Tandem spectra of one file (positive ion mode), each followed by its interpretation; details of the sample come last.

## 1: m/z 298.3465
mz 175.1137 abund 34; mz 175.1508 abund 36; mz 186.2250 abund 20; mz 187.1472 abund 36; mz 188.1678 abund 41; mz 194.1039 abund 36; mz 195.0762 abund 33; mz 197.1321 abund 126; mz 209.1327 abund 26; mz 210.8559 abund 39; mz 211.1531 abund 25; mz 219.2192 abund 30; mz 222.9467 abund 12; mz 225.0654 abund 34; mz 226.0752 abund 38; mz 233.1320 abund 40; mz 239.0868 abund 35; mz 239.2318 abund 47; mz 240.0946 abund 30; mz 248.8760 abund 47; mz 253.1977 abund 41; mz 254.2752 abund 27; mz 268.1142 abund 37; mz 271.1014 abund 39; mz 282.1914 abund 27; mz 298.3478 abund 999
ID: Ion formula probably C20H44N+. tR 418 s.

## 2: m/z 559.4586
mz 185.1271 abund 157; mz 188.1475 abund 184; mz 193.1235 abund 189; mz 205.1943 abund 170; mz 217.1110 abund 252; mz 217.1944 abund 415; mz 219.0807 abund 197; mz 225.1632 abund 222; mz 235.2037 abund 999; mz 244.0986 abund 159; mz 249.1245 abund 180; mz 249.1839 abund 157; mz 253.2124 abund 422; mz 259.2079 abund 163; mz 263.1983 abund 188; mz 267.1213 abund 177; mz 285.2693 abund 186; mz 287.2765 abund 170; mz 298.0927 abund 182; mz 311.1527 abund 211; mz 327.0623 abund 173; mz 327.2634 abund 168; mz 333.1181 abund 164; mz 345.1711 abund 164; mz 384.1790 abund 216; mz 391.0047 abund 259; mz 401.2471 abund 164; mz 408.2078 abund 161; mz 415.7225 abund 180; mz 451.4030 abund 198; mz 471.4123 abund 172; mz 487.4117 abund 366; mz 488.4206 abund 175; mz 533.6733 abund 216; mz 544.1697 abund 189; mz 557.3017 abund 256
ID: Ion formula probably C32H63O7+. A better scan would help confirm this. Some main peaks are unassigned, so the spectrum may be mixed. tR 412 s.

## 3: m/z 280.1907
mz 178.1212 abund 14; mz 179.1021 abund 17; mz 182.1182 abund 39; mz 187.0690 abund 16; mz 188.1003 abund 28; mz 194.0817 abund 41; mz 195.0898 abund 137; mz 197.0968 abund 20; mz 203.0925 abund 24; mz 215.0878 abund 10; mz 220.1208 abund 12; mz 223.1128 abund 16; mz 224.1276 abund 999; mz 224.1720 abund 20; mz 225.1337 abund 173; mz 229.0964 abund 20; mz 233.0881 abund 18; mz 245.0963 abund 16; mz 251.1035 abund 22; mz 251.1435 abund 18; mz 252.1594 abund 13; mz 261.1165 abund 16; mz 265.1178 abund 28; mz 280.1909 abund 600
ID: Ion C16H26NO3+, likely [M+H]+ of C16H25NO3; structure open. A better scan would help confirm this. tR 388 s.
Annotated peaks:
  194.0817: C10H12NO3+ loss of C6H14
  224.1276: C12H18NO3+ loss of C4H8
  280.1909: C16H26NO3+ precursor

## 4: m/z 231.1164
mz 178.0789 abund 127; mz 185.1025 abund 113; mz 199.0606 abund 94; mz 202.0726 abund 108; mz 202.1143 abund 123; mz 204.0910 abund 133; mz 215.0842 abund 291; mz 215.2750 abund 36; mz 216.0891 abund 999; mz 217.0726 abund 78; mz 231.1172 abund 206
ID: Composition C18H15+; not identified further. A better scan would help confirm this. Some main peaks are unassigned, so the spectrum may be mixed. tR 425 s.

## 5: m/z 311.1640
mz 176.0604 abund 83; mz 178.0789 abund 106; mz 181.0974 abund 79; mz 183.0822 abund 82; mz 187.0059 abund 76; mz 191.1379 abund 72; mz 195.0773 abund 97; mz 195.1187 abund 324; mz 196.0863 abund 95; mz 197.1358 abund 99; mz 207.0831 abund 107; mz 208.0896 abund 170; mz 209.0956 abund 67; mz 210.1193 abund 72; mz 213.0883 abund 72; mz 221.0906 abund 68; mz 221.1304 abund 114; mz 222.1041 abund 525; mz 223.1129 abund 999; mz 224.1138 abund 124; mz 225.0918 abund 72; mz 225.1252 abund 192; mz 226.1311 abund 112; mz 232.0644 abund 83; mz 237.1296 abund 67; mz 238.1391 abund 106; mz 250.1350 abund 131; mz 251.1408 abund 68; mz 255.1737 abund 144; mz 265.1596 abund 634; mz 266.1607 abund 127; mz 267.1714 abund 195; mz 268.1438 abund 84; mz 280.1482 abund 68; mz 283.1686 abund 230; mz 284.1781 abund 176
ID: Ion C20H23O3+, likely [M+H]+ of C20H22O3; structure open. tR 395 s.

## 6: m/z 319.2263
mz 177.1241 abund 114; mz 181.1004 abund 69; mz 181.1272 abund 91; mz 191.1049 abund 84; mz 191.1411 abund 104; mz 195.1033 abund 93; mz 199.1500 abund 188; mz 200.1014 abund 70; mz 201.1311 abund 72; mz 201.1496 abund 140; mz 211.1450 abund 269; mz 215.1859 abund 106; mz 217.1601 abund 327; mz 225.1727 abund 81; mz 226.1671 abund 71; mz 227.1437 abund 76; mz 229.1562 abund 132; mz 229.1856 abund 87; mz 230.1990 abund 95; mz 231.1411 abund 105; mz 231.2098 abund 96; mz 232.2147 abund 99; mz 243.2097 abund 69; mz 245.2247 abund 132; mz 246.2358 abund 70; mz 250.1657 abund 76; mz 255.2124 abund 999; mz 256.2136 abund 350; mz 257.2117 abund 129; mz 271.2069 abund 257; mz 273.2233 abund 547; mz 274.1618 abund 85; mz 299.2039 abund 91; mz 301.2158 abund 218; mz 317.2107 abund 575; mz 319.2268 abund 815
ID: Composition C20H31O3+; not identified further. tR 390 s.

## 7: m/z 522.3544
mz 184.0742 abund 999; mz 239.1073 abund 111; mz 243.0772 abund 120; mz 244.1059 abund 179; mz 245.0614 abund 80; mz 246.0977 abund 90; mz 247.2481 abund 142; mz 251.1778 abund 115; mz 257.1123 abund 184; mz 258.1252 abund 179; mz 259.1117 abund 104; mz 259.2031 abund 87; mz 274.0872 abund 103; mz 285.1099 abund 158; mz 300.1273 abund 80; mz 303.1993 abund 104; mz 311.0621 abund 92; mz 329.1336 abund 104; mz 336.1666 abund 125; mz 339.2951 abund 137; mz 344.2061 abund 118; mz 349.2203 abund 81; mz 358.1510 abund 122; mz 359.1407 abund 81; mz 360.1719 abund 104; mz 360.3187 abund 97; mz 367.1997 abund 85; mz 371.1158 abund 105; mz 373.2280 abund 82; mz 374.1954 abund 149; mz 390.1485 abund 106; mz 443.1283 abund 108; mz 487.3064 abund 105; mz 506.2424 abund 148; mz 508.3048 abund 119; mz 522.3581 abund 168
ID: Ion formula probably C26H53NO7P+. tR 403 s.

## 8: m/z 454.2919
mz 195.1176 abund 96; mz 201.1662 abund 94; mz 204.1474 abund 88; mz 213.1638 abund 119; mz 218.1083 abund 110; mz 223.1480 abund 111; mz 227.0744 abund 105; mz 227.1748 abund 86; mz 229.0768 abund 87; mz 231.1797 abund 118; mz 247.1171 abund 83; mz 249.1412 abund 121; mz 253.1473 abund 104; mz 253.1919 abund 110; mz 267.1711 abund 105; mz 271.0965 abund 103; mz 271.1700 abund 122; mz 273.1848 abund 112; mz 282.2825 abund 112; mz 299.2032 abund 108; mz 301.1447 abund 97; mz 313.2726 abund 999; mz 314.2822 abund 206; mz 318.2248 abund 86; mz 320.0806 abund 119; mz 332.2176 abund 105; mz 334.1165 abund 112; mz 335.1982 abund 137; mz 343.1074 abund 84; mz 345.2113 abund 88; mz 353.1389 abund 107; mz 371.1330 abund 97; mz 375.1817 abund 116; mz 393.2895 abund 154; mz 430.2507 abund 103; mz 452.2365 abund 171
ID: Ion formula probably C21H45NO7P+. Class: Glycerophospholipids. tR 389 s.
Annotated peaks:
  195.1176: C15H15+
  213.1638: C16H21+
  223.1480: C17H19+
  253.1919: C12H30O3P+
  267.1711: C12H28O4P+ loss of C9H17NO3
  273.1848: C18H25O2+ loss of C3H20NO5P
  313.2726: C19H37O3+ loss of C2H8NO4P
  335.1982: C16H32O5P+ loss of C5H13NO2

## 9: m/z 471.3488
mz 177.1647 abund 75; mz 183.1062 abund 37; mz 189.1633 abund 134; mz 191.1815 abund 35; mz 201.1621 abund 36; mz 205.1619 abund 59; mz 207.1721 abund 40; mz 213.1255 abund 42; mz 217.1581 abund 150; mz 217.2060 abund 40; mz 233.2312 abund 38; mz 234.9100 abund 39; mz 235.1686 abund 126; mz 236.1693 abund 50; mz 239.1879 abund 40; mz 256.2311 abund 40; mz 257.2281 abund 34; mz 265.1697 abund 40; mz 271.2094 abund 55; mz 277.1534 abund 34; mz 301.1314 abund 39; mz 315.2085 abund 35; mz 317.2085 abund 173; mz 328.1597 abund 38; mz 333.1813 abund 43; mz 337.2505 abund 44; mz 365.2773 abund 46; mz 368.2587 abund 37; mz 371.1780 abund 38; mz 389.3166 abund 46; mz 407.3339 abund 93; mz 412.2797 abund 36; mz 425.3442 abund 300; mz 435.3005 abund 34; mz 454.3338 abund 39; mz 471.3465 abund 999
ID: Composition C30H47O4+; not identified further. A better scan would help confirm this. tR 400 s.

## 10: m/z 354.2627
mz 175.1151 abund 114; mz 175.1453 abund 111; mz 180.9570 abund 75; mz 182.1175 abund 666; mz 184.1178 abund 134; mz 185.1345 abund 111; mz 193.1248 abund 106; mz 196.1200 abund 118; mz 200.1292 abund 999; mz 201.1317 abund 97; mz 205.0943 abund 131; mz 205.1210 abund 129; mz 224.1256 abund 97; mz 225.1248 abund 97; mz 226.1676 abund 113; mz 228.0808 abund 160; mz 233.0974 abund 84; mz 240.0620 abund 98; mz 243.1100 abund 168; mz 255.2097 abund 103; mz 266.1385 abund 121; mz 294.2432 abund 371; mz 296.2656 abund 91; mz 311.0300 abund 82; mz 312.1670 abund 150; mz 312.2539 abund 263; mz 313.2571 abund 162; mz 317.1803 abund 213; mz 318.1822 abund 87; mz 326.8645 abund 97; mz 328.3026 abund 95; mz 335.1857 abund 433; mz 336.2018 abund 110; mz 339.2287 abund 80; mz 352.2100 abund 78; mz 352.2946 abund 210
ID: Ion formula probably C20H36NO4+. Some main peaks are unassigned, so the spectrum may be mixed. tR 397 s.

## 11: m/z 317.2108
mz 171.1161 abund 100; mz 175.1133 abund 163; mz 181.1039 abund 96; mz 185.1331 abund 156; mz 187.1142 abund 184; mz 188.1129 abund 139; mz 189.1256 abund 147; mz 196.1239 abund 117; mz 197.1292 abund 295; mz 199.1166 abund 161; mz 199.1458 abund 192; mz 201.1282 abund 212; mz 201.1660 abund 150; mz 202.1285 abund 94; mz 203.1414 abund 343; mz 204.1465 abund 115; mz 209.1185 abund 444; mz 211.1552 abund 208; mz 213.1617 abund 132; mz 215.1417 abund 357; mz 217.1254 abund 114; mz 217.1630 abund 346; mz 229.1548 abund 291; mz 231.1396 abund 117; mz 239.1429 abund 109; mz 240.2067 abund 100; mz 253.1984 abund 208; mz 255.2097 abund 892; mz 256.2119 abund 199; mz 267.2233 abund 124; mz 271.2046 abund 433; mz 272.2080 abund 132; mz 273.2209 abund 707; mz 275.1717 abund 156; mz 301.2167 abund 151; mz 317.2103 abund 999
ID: Ion C20H29O3+, likely [M+H]+ of C20H28O3; structure open. tR 388 s.

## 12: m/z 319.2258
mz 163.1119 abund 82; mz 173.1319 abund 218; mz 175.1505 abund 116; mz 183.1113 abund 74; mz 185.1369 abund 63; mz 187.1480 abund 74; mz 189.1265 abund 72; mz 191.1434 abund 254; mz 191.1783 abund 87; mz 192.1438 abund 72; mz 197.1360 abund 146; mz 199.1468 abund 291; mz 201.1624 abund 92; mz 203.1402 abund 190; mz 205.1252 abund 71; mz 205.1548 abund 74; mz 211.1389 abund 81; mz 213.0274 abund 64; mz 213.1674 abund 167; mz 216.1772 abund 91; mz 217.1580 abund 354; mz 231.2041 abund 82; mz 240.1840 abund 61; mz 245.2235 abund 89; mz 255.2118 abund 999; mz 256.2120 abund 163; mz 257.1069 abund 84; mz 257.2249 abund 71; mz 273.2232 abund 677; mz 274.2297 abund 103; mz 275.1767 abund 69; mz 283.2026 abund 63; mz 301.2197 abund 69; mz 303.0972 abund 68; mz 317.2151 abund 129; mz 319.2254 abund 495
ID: Composition C20H31O3+; not identified further. A better scan would help confirm this. tR 396 s.

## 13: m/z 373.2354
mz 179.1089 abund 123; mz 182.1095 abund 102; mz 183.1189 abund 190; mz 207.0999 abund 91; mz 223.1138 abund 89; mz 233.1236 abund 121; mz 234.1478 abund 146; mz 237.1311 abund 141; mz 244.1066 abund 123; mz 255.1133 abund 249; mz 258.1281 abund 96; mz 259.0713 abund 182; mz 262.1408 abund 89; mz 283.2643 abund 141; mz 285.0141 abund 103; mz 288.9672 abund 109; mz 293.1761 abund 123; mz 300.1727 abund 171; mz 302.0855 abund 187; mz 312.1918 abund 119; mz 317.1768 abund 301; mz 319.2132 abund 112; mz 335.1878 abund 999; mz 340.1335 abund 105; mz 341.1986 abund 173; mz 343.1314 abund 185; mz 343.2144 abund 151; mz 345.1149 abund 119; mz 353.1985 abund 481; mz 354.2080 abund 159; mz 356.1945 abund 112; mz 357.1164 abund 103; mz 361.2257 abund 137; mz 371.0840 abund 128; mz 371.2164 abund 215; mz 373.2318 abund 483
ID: Ion formula probably C21H34NaO4+. Another ion of the same compound would help confirm this. Some main peaks are unassigned, so the spectrum may be mixed. tR 396 s.

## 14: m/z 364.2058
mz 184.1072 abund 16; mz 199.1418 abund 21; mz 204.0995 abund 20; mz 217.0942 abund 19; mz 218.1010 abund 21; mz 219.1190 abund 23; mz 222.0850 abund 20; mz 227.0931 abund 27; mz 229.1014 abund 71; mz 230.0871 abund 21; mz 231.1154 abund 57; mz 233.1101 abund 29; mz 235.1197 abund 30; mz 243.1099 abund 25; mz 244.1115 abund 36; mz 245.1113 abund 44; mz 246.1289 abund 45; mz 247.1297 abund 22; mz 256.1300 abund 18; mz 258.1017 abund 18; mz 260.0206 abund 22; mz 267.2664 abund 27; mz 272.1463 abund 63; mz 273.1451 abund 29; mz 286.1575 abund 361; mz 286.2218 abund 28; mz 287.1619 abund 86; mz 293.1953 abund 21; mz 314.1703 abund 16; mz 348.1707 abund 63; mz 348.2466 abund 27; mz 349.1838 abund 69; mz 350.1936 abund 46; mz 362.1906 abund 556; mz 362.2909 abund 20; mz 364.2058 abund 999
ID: Ion C27H26N+, likely [M+H]+ of C27H25N; structure open. tR 421 s.

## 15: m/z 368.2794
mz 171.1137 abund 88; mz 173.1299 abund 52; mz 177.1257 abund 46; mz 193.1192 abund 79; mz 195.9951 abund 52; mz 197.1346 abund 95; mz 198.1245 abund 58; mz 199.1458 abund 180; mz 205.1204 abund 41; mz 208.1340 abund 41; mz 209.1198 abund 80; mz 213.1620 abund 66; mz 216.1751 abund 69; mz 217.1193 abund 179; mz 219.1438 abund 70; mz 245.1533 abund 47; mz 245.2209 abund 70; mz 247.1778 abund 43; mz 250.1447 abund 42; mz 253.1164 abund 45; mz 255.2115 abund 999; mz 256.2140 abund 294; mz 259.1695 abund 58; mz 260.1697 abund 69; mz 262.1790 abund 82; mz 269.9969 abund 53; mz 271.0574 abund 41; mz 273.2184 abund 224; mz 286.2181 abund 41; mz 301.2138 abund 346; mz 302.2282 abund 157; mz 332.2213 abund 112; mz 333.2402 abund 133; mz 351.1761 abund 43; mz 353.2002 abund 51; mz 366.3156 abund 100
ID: Composition C21H38NO4+; not identified further. A better scan would help confirm this. tR 402 s.

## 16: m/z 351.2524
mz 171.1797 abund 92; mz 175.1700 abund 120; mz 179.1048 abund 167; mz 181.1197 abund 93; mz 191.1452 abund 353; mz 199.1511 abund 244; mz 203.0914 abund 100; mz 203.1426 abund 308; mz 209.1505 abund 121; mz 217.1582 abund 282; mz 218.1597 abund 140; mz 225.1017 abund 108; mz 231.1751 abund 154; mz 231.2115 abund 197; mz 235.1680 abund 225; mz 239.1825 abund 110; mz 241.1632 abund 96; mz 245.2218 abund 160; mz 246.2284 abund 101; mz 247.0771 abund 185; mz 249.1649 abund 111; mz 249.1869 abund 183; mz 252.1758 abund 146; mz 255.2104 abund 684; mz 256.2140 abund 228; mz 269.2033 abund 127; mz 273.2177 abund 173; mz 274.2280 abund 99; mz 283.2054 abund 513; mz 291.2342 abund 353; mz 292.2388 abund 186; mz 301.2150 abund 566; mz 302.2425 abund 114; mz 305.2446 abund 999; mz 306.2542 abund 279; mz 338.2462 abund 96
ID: Composition C21H35O4+; not identified further. tR 423 s.

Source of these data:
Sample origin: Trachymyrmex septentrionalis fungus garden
Acquired on: maXis
Extract: dichloromethane/methanol
Method: C18 reversed phase, ESI, maXis Q-TOF
Material: fungus garden
Title: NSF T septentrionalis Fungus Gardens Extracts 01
